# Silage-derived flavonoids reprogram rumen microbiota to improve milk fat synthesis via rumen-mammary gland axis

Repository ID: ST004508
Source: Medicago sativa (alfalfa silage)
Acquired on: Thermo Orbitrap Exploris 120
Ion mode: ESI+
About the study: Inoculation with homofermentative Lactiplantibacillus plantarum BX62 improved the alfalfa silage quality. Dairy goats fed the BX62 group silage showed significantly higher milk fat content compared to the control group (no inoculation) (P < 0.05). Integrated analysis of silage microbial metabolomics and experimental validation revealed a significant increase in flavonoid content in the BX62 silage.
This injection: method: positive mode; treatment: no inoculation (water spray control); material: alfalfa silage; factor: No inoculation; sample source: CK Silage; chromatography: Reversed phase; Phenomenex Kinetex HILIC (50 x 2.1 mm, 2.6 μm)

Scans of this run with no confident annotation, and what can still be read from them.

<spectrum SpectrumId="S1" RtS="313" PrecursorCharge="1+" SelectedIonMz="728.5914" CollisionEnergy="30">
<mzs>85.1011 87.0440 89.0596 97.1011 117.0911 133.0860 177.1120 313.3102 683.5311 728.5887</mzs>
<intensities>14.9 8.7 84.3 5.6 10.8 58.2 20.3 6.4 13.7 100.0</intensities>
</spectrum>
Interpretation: [M+NH4]+ of C38H78O11; a weak lead is CCCCCCCCCCCCCCCCCCOCCOCCOCCOCCOCCOCCOCCOCCOCCOCCO or something close to it. Class: Organooxygen compounds.
Peak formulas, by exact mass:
  85.1011: C6H13+
  87.0440: C4H7O2+
  97.1011: C7H13+
  117.0911: C6H13O2+
  313.3102: C20H41O2+
  683.5311: C36H75O11+ loss of C2H7N
  728.5887: precursor
Chance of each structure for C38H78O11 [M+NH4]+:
  0.51 CCCCCCCCCCCCCCCCCCOCCOCCOCCOCCOCCOCCOCCOCCOCCOCCO
  0.49 none of these

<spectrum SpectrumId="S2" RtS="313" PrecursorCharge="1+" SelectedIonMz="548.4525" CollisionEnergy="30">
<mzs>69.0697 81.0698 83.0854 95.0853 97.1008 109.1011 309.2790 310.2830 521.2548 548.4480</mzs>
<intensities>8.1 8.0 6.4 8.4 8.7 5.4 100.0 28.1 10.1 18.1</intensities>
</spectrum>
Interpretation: Ion C30H62NO7+, likely [M+NH4]+ of C30H58O7; structure open. Much of the strong signal is not assigned to this ion.

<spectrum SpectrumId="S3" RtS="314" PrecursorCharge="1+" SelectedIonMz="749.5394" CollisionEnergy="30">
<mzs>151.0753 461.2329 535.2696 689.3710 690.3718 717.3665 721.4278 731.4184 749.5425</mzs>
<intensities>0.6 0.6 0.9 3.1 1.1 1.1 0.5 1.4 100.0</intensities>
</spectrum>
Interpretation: Ion formula C38H78NaO12+; adduct and structure open. This ion alone may not settle the call.

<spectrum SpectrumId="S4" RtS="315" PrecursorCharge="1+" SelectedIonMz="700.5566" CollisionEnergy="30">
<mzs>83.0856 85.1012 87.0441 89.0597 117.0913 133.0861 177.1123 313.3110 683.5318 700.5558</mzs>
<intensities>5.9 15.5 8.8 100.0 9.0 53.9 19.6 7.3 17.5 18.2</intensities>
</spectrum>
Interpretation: [M+NH4]+ of C36H74O11; a weak lead is CCCCCCCCCCCCCCCCOCCOCCOCCOCCOCCOCCOCCOCCOCCOCCO or something close to it. Class: Organooxygen compounds.
Peak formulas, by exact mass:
  83.0856: C6H11+
  85.1012: C6H13+
  87.0441: C4H7O2+
  89.0597: C4H9O2+
  117.0913: C6H13O2+
  133.0861: C6H13O3+
  177.1123: C8H17O4+
  313.3110: C20H41O2+
  683.5318: C36H75O11+ loss of NH3
  700.5558: precursor
Chance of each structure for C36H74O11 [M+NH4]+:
  0.51 CCCCCCCCCCCCCCCCOCCOCCOCCOCCOCCOCCOCCOCCOCCOCCO
  0.49 none of these

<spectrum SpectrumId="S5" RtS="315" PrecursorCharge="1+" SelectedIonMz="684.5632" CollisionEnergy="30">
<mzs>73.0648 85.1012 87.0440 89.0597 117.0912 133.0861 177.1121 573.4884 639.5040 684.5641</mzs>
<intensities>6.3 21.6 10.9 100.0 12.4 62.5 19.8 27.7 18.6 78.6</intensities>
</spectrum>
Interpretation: [M+NH4]+ of C36H74O10; a weak lead is CCCCCCCCCCCCCCCCCCOCCOCCOCCOCCOCCOCCOCCOCCOCCO or something close to it. Class: Organooxygen compounds.
Peak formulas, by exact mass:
  73.0648: C4H9O+
  85.1012: C6H13+
  87.0440: C4H7O2+
  117.0912: C6H13O2+
  639.5040: C34H71O10+ loss of C2H7N
  684.5641: precursor
Chance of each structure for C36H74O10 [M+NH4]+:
  0.69 CCCCCCCCCCCCCCCCCCOCCOCCOCCOCCOCCOCCOCCOCCOCCO
  0.31 none of these

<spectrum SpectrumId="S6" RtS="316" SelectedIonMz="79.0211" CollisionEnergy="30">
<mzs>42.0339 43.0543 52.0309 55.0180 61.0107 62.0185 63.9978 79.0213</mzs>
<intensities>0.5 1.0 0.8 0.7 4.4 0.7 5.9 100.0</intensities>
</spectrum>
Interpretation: Likely Dimethyl sulfoxide, C[S+](C)[O-] (C2H6OS, [M+H]+). Class: Sulfoxides.
Peak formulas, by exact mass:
  61.0107: C2H5S+ loss of H2O
  79.0213: precursor
Chance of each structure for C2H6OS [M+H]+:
  0.84 Dimethyl sulfoxide, C[S+](C)[O-]
  0.09 2-Mercaptoethanol, OCCS
  0.07 none of these

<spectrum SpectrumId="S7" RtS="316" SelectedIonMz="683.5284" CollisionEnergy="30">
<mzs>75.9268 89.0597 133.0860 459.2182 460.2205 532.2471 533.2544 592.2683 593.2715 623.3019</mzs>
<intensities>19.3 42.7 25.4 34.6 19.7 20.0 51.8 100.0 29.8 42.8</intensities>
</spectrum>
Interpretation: Ion formula C36H75O11+; adduct and structure open. This scan alone may not settle the call. The spectrum may be mixed.

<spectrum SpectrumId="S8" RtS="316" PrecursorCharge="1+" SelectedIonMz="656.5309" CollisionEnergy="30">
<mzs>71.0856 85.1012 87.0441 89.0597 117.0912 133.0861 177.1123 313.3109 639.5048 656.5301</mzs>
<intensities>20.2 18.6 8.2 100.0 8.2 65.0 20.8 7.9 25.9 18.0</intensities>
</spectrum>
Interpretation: [M+NH4]+ of C34H70O10; a weak lead is CCCCCCCCCCCCCCCCOCCOCCOCCOCCOCCOCCOCCOCCOCCO or something close to it. Class: Organooxygen compounds.
Peak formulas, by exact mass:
  71.0856: C5H11+
  85.1012: C6H13+
  87.0441: C4H7O2+
  117.0912: C6H13O2+
  313.3109: C20H41O2+
  639.5048: C34H71O10+ loss of NH3
  656.5301: precursor
Chance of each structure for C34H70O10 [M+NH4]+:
  0.66 CCCCCCCCCCCCCCCCOCCOCCOCCOCCOCCOCCOCCOCCOCCO
  0.34 none of these
